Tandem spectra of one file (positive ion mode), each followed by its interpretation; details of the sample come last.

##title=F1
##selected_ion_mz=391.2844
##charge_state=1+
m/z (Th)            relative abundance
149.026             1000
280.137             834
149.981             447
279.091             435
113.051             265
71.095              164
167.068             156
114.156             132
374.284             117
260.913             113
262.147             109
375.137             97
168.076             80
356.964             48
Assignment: Best ion formula, uncertain: C24H39O4+. Some main peaks are unassigned, so the spectrum may be mixed. RT 13.5 min.

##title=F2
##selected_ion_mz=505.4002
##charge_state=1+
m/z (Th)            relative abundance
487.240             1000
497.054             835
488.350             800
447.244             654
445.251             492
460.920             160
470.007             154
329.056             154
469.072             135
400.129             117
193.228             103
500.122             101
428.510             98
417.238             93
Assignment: Best ion formula, uncertain: C30H53N2O4+. This scan alone may not settle the call. Some main peaks are unassigned, so the spectrum may be mixed. RT 14.7 min.

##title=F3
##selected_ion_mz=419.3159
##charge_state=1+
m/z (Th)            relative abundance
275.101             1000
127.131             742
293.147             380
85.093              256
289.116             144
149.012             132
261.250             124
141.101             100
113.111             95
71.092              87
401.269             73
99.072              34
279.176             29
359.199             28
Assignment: Best ion formula, uncertain: C26H43O4+. This scan alone may not settle the call. Some main peaks are unassigned, so the spectrum may be mixed. RT 13.4 min.

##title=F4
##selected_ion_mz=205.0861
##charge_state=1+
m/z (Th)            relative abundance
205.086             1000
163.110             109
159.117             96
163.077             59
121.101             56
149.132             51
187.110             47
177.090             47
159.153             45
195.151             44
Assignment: The ion is C12H13O3+. This scan alone may not settle the call. RT 13.9 min.

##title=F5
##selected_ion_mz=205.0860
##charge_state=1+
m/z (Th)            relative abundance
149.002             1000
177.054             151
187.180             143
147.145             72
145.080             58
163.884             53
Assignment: Likely formula C12H12O3 ([M+H]+, ion C12H13O3+). Some main peaks are unassigned, so the spectrum may be mixed. RT 14.1 min.

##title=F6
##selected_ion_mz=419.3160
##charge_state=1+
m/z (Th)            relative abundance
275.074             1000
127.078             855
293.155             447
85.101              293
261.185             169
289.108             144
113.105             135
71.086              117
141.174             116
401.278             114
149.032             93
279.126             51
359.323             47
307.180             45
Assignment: Best ion formula, uncertain: C26H43O4+. Some main peaks are unassigned, so the spectrum may be mixed. RT 13.2 min.

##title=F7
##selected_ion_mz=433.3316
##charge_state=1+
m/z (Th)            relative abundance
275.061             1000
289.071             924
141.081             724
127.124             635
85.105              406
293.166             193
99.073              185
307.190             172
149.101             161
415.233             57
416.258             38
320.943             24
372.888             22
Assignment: Best ion formula, uncertain: C27H45O4+. This scan alone may not settle the call. Some main peaks are unassigned, so the spectrum may be mixed. RT 14.7 min.

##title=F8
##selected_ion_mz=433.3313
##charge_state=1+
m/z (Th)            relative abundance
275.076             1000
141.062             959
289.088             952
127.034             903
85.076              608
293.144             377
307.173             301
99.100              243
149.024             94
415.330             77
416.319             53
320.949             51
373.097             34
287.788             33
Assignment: The ion is C27H45O4+. This scan alone may not settle the call. Some main peaks are unassigned, so the spectrum may be mixed. RT 14.1 min.

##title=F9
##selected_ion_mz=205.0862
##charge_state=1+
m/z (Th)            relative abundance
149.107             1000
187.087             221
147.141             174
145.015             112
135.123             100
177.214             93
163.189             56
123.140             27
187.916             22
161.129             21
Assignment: The ion is C12H13O3+. This scan alone may not settle the call. Some main peaks are unassigned, so the spectrum may be mixed. RT 13.2 min.

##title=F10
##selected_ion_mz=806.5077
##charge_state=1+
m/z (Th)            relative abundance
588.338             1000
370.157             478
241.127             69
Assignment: Best ion formula, uncertain: C48H69N3NaO6+. This scan alone may not settle the call. RT 14.5 min.

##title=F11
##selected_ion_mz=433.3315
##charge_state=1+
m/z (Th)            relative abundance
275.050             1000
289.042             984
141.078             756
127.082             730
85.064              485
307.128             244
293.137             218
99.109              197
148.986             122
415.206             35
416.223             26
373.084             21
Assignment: Best ion formula, uncertain: C27H45O4+. This scan alone may not settle the call. Some main peaks are unassigned, so the spectrum may be mixed. RT 14.5 min.

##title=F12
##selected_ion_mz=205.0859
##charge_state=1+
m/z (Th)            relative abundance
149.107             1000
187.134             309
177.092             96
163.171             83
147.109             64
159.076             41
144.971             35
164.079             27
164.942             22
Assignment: Best ion formula, uncertain: C12H13O3+. This scan alone may not settle the call. Some main peaks are unassigned, so the spectrum may be mixed. RT 14.6 min.

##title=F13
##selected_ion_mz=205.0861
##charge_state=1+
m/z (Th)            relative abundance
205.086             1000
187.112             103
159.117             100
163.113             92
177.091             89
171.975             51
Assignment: Best ion formula, uncertain: C12H13O3+. RT 14.7 min.

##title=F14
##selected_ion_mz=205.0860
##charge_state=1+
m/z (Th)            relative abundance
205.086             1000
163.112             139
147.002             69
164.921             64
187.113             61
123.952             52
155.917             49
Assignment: Best ion formula, uncertain: C12H13O3+. This scan alone may not settle the call. RT 14.1 min.

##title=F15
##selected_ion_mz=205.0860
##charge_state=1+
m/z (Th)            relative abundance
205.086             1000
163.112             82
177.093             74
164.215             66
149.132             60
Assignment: Best ion formula, uncertain: C12H13O3+. RT 13.7 min.

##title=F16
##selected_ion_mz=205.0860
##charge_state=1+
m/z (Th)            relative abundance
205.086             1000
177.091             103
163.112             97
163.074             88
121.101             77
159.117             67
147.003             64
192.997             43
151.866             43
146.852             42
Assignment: Best ion formula, uncertain: C12H13O3+. This scan alone may not settle the call. RT 13.4 min.

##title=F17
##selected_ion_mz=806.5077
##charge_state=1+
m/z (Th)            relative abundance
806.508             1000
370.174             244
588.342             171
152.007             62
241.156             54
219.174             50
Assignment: [M+Na]+ of C48H69N3O6; a weak lead is CC(C)Cc1cc(Cn2c(=O)n(Cc3cc(CC(C)C)c(O)c(C(C)(C)C)c3)c(=O)n(Cc3cc(CC(C)C)c(O)c(C(C)(C)C)c3)c2=O)cc(C(C)(C)C)c1O or something close to it. Class: Benzene and substituted derivatives. (p = 0.51). RT 14.5 min.
Peak formulas, by exact mass: 152.007 = C3H3N3NaO3+; 219.174 = C15H23O+; 241.156 = C15H22NaO+; 370.174 = C18H25N3NaO4+; 806.508 = C48H69N3NaO6+ precursor
Structure candidates for C48H69N3O6 [M+Na]+, most likely first: Irganox 3114, CC(C)(C)c1cc(Cn2c(=O)n(Cc3cc(C(C)(C)C)c(O)c(C(C)(C)C)c3)c(=O)n(Cc3cc(C(C)(C)C)c(O)c(C(C)(C)C)c3)c2=O)cc(C(C)(C)C)c1O 0.30; CC(C)Cc1cc(Cn2c(=O)n(Cc3cc(CC(C)C)c(O)c(C(C)(C)C)c3)c(=O)n(Cc3cc(CC(C)C)c(O)c(C(C)(C)C)c3)c2=O)cc(C(C)(C)C)c1O 0.03; none of these 0.67

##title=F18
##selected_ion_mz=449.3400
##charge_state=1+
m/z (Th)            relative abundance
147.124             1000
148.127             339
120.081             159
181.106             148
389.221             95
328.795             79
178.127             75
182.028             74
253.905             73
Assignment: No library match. No formula scored well. Low-mass fragments fit 147.124 C5H15N4O+, 120.081 C8H10N+. Commonly read as 120.081 (phenylalanine immonium), though other structures fit. RT 13.4 min.

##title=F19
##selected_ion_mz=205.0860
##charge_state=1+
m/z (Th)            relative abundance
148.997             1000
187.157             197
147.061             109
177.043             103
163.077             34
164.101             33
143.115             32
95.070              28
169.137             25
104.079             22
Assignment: Best ion formula, uncertain: C12H13O3+. This scan alone may not settle the call. Some main peaks are unassigned, so the spectrum may be mixed. RT 13.7 min.

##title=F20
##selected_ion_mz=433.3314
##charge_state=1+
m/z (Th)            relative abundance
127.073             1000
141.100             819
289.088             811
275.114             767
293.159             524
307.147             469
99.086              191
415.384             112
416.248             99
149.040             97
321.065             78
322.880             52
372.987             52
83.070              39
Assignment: Best ion formula, uncertain: C27H45O4+. This scan alone may not settle the call. Some main peaks are unassigned, so the spectrum may be mixed. RT 13.9 min.

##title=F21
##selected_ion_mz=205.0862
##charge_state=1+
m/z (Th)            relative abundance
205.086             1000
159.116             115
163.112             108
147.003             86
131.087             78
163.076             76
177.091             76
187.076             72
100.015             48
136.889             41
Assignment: Best ion formula, uncertain: C12H13O3+. This scan alone may not settle the call. (p = 0.79). RT 13.2 min.
Peak formulas, by exact mass: 131.087 = C10H11+; 163.076 = C10H11O2+; 177.091 = C11H13O2+; 187.076 = C12H11O2+; 205.086 = C12H13O3+ precursor

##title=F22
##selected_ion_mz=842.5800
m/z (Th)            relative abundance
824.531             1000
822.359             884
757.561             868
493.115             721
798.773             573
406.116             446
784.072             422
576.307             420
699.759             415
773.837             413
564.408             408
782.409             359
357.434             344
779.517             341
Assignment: Best ion formula, uncertain: C50H76N5O6+. This ion alone may not settle the call. RT 14.5 min.

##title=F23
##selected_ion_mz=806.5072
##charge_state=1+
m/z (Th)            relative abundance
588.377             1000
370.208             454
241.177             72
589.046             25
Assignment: Likely formula C48H69N3O6 ([M+Na]+, ion C48H69N3NaO6+). Class: Benzene and substituted derivatives. This scan alone may not settle the call. (p = 0.75). RT 14.3 min.
Peak formulas, by exact mass: 241.177 = C12H26NaO3+; 588.377 = C34H51N3NaO4+
Structure candidates for C48H69N3O6 [M+Na]+, most likely first: Irganox 3114, CC(C)(C)c1cc(Cn2c(=O)n(Cc3cc(C(C)(C)C)c(O)c(C(C)(C)C)c3)c(=O)n(Cc3cc(C(C)(C)C)c(O)c(C(C)(C)C)c3)c2=O)cc(C(C)(C)C)c1O 0.30; none of these 0.70

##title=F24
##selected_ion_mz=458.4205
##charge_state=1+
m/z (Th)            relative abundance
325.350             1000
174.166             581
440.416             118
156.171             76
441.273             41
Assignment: The ion is C27H56NO4+. This scan alone may not settle the call. Some main peaks are unassigned, so the spectrum may be mixed. RT 14.6 min.

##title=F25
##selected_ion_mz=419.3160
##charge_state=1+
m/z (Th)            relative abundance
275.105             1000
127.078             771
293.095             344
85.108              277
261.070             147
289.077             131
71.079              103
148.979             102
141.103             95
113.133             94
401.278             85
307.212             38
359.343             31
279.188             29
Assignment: The ion is C26H43O4+. This scan alone may not settle the call. Some main peaks are unassigned, so the spectrum may be mixed. RT 13.3 min.

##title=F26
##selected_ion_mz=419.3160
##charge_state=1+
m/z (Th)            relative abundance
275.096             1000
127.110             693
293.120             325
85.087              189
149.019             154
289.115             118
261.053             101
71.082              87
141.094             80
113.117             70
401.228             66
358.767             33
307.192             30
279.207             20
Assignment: Best ion formula, uncertain: C26H43O4+. This scan alone may not settle the call. Some main peaks are unassigned, so the spectrum may be mixed. RT 13.6 min.

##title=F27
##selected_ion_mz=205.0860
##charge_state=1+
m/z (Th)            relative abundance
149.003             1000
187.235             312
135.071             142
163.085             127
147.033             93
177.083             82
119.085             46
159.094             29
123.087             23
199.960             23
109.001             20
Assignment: Best ion formula, uncertain: C12H13O3+. This scan alone may not settle the call. Some main peaks are unassigned, so the spectrum may be mixed. RT 13.4 min.

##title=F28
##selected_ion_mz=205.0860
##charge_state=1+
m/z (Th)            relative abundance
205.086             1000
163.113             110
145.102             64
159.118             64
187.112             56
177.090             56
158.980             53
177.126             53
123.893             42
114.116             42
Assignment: Best ion formula, uncertain: C12H13O3+. This scan alone may not settle the call. RT 13.5 min.

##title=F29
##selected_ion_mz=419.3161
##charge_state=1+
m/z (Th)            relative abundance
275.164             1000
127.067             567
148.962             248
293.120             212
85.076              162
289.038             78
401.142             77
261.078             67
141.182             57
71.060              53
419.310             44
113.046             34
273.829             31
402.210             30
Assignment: Best ion formula, uncertain: C26H43O4+. This scan alone may not settle the call. Some main peaks are unassigned, so the spectrum may be mixed. RT 14.0 min.

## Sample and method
MS platform: LTQ Velos ETD
Study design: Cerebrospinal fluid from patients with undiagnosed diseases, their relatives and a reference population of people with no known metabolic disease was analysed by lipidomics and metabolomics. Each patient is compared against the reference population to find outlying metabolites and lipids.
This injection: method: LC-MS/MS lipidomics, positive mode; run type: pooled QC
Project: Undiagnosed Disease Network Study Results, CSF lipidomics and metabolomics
